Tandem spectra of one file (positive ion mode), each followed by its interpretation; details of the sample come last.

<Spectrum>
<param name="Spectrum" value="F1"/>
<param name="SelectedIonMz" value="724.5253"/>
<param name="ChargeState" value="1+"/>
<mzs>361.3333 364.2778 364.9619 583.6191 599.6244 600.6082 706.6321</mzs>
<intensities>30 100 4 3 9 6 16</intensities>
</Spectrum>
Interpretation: Composition C41H75NO7P+; not identified further. Class: Glycerophospholipids. This scan alone may not settle the call. (p = 0.98). It comes off at 57.5 min.

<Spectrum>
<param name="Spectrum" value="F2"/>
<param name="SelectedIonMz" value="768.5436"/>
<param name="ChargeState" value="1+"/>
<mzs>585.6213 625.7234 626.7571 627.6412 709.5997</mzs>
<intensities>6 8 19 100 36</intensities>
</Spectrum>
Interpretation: Ion formula probably C41H80NNaO8P+. This scan alone may not settle the call. Much of the strong signal is not assigned to this ion. It comes off at 55.4 min.

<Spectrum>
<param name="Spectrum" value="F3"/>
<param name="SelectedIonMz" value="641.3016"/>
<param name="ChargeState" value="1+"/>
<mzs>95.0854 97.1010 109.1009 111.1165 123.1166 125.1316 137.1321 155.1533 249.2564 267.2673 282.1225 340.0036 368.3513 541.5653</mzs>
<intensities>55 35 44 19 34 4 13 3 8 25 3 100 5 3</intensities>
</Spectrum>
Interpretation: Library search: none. No formula scored well. Small ions: 137.1321 C10H17+, 123.1166 C9H15+, 111.1165 C8H15+, 109.1009 C8H13+, 97.1010 C7H13+, 95.0854 C7H11+. It comes off at 54.2 min.

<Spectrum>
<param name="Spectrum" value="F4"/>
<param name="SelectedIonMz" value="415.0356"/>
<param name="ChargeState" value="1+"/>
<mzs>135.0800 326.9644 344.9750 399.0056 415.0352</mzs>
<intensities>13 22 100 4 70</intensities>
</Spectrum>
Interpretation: Reads as inorganic or metal-containing ion. This scan alone may not settle the call. (p = 0.76). It comes off at 56.2 min.

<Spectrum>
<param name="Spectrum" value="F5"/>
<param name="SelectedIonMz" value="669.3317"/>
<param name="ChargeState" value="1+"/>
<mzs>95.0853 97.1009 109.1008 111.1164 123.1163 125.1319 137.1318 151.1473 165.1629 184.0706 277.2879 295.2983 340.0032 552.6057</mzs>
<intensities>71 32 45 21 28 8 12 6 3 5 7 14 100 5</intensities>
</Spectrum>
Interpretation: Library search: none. No formula scored well. Small ions: 151.1473 C11H19+, 137.1318 C10H17+, 125.1319 C9H17+, 123.1163 C9H15+, 111.1164 C8H15+, 109.1008 C8H13+, 97.1009 C7H13+, 95.0853 C7H11+. It comes off at 57.4 min.

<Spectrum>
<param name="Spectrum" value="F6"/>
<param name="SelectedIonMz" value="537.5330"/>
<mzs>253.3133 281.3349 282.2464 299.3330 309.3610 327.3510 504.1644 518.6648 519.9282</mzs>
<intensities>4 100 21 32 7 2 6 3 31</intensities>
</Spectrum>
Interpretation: Composition C34H69N2O2+; not identified further. This scan alone may not settle the call. Much of the strong signal is not assigned to this ion. It comes off at 58.3 min.

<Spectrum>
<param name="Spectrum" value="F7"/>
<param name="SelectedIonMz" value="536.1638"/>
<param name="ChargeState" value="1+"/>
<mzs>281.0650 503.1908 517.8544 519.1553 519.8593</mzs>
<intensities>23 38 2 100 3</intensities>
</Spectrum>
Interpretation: Reads as siloxane background ion. This scan alone may not settle the call. (p = 0.93). It comes off at 56.1 min.

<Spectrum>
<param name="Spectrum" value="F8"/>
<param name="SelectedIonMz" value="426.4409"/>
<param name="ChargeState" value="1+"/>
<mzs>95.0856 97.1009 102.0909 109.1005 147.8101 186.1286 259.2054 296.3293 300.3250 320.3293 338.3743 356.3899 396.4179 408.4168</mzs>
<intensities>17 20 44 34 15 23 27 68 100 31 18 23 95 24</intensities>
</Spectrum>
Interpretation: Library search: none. Tentative formulas, best first: C26H56N3O+ (score 0.13, explains 59%). Small ions: 109.1005 C8H13+, 97.1009 C7H13+, 95.0856 C7H11+. It comes off at 55.2 min.

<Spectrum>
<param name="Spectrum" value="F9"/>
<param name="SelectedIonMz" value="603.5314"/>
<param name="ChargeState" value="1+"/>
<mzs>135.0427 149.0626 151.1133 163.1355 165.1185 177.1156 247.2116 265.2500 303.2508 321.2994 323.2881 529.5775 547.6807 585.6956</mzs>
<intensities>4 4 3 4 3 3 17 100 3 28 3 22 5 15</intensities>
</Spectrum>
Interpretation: Ion formula probably C39H71O4+. (p = 0.61). It comes off at 57.5 min.
Assigned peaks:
- 265.2500 C18H33O+
- 135.0427 C8H7O2+

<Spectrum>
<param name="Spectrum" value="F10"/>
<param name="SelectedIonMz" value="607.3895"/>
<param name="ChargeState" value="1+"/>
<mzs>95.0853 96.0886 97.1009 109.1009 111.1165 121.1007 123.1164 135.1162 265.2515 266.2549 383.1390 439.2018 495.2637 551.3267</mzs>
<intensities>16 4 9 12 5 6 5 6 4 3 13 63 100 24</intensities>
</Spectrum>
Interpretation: C38H56O4P+; most likely C38H55O4P as [M+H]+. No structure assigned. (p = 0.80). It comes off at 55.3 min.
Candidates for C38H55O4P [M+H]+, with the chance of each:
- CC(C)(C)c1ccc(OP(=O)(Oc2ccc(C(C)(C)C)cc2C(C)(C)C)Oc2ccc(C(C)(C)C)cc2C(C)(C)C)cc1 (in silico), p=0.15
- (2-tert-butylphenyl) bis(2,4-ditert-butylphenyl) phosphate, CC(C)(C)c1ccc(OP(=O)(Oc2ccccc2C(C)(C)C)Oc2ccc(C(C)(C)C)cc2C(C)(C)C)c(C(C)(C)C)c1, p=0.06
- not listed, p=0.79
Assigned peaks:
- 551.3267 C34H48O4P+
- 495.2637 C30H40O4P+
- 439.2018 C26H32O4P+
- 383.1390 C22H24O4P+
- 135.1162 C10H15+
- 123.1164 C9H15+
- 121.1007 C9H13+
- 111.1165 C8H15+
- 109.1009 C8H13+
- 97.1009 C7H13+
- 95.0853 C7H11+

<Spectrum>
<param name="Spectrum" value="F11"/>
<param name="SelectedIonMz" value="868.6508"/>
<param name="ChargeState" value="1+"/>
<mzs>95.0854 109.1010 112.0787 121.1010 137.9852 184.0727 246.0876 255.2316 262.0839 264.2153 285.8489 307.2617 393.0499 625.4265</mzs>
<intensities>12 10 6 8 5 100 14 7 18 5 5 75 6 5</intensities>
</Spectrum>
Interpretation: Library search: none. No formula scored well. Small ions: 121.1010 C9H13+, 109.1010 C8H13+, 95.0854 C7H11+. It comes off at 56.3 min.

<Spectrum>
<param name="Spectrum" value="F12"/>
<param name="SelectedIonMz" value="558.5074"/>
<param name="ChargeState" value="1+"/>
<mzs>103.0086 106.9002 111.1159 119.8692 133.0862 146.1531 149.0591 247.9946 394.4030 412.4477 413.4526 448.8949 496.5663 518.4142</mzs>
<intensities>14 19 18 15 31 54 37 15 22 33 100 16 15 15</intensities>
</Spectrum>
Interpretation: Ion formula probably C33H68NO5+. It comes off at 54.7 min.

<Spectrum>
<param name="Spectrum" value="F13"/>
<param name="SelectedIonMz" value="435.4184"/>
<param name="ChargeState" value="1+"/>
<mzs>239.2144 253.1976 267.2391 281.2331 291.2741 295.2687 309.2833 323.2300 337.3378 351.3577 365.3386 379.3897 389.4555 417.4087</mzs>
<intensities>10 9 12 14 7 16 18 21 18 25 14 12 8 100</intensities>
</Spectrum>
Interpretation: Ion formula probably C29H55O2+. Much of the strong signal is not assigned to this ion. It comes off at 53.9 min.

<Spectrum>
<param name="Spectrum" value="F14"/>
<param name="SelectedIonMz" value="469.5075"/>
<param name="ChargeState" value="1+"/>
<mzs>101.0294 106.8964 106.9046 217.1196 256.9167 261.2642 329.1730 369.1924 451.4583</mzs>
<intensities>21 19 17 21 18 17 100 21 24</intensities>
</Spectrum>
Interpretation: Ion formula probably C30H65N2O+. This scan alone may not settle the call. It comes off at 56.1 min.

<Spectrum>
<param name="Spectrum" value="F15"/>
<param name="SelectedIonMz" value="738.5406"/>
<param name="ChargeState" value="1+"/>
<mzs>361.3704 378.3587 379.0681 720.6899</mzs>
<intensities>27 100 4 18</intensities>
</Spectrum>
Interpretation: Composition C42H77NO7P+; not identified further. This scan alone may not settle the call. Much of the strong signal is not assigned to this ion. It comes off at 57.7 min.

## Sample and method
Source: Homo sapiens
Instrument: LTQ Orbitrap Velos
Sample: method: lipidomics LC-MS/MS, HSST3 column, positive mode; treatment: mock infection (control); time: 12 h; material: primary lung fibroblasts
Dataset: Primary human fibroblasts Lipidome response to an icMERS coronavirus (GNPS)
